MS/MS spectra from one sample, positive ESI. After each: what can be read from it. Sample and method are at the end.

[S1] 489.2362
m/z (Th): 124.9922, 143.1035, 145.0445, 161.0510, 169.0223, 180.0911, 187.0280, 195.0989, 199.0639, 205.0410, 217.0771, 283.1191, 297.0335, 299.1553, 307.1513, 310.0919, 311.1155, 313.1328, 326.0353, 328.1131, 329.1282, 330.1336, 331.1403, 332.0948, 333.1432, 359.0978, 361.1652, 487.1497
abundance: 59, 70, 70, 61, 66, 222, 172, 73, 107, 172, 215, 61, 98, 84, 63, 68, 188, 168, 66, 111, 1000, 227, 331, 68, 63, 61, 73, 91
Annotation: Unknown. RT = 0.9 min

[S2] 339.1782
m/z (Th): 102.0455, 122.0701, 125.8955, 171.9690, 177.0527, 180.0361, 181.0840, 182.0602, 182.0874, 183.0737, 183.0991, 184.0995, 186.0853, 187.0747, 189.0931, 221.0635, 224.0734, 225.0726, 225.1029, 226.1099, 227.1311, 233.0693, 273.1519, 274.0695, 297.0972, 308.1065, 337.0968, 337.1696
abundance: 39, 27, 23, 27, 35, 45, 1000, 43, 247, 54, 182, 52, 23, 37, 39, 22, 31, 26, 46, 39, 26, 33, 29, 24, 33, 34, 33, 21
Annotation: Tentative composition C16H28NaO6+. This ion alone may not settle the call. Confidence 0.72. RT = 1.0 min.
Assigned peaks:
  181.0840: C8H14NaO3+
  183.0991: C8H16NaO3+

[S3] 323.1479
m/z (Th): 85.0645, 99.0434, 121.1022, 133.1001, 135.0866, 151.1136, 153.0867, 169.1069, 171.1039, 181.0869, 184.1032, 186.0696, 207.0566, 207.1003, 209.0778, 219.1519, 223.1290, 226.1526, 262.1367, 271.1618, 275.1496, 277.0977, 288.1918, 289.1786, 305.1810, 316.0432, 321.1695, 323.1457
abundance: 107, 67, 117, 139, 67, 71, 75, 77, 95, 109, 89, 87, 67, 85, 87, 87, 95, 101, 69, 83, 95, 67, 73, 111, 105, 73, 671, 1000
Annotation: Fragments with one fitting formula: 85.0645 C5H9O+. RT = 3.3 min

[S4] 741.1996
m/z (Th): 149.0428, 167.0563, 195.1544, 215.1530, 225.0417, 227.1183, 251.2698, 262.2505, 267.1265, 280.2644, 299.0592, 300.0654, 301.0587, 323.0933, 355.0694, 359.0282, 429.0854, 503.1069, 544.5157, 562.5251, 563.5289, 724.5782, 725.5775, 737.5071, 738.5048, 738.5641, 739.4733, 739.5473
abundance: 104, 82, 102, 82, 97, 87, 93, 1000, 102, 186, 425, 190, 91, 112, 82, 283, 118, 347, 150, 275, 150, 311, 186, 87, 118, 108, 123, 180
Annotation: Reads as siloxane background ion. A better scan would help confirm this. Confidence 0.88. RT = 8.8 min
